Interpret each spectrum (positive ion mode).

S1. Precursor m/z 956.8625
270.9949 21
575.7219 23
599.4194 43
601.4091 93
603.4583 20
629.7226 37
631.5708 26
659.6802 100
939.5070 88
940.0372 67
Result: Ion formula probably C61H114NO6+. Much of the strong signal is not assigned to this ion. tR 27.0 min.

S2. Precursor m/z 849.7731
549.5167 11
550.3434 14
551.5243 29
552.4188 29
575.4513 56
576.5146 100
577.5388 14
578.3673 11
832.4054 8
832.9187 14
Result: Ion formula probably C53H102NO6+. What was isolated is the M+1 isotope of that ion. Estimated probability 0.62. tR 27.1 min.

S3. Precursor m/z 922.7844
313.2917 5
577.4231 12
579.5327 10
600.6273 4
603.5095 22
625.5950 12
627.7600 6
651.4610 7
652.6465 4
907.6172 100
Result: Ion formula probably C59H104NO6+. Much of the strong signal is not assigned to this ion. tR 27.4 min.

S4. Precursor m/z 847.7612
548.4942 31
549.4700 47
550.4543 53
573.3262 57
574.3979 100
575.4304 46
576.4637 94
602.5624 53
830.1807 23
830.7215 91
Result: Ion formula probably C53H100NO6+. What was isolated is the M+1 isotope of that ion. Estimated probability 0.67. tR 27.4 min.

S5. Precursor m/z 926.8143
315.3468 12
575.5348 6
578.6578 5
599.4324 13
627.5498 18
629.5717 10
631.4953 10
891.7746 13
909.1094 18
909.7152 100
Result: Ion formula probably C59H108NO6+. Much of the strong signal is not assigned to this ion. tR 27.5 min.

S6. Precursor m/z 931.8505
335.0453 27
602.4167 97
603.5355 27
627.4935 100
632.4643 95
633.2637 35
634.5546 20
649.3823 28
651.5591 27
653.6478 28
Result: Ion formula probably C59H112NO6+. What was isolated is the M+1 isotope of that ion. tR 27.5 min.

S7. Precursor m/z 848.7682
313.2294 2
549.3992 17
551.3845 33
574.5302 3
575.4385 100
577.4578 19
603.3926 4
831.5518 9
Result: Ion formula probably C53H102NO6+. A better scan would help confirm this. Much of the strong signal is not assigned to this ion. tR 27.6 min.

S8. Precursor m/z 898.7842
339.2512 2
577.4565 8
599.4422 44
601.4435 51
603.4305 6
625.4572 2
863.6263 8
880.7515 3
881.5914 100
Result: Ion formula probably C57H104NO6+. Much of the strong signal is not assigned to this ion. tR 27.7 min.

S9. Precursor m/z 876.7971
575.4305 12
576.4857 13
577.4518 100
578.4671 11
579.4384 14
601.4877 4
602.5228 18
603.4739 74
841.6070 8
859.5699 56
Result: Ion formula probably C55H106NO6+. A better scan would help confirm this. Much of the strong signal is not assigned to this ion. tR 27.8 min.

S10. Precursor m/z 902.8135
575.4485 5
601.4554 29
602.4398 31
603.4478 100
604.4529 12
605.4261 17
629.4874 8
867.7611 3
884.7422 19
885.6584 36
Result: Ion formula probably C57H108NO6+. A better scan would help confirm this. Much of the strong signal is not assigned to this ion. tR 27.9 min.

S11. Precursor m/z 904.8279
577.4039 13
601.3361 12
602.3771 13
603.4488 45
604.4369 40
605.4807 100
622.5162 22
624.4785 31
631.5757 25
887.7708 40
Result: Ion formula probably C57H110NO6+. A better scan would help confirm this. Much of the strong signal is not assigned to this ion. tR 27.9 min.

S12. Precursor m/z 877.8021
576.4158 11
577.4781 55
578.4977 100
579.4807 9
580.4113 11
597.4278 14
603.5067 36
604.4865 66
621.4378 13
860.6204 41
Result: Ion formula probably C55H106NO6+. What was isolated is the M+1 isotope of that ion. tR 27.9 min.

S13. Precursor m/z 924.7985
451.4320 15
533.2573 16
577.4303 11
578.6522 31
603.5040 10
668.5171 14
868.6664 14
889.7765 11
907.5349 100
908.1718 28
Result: Ion formula probably C59H106NO6+. A better scan would help confirm this. Much of the strong signal is not assigned to this ion. tR 28.0 min.

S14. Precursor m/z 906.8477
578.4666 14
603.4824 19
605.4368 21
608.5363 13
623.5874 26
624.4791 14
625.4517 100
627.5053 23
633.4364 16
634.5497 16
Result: Ion formula probably C57H112NO6+. Much of the strong signal is not assigned to this ion. tR 28.1 min.

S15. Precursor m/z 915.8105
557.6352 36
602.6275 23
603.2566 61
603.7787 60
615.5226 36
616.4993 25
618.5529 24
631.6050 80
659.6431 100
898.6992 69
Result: Ion formula probably C57H107N2O6+. This ion alone may not settle the call. tR 28.1 min.

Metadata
Organism: Mus musculus
Instrument: LTQ-FT Thermo Scientific
Preparation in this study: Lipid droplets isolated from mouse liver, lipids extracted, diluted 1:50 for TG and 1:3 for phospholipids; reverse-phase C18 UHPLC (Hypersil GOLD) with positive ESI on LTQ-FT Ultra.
Treatment: fasted, normal chow diet
Genotype: wild type
Material: hepatocyte lipid droplets
Method: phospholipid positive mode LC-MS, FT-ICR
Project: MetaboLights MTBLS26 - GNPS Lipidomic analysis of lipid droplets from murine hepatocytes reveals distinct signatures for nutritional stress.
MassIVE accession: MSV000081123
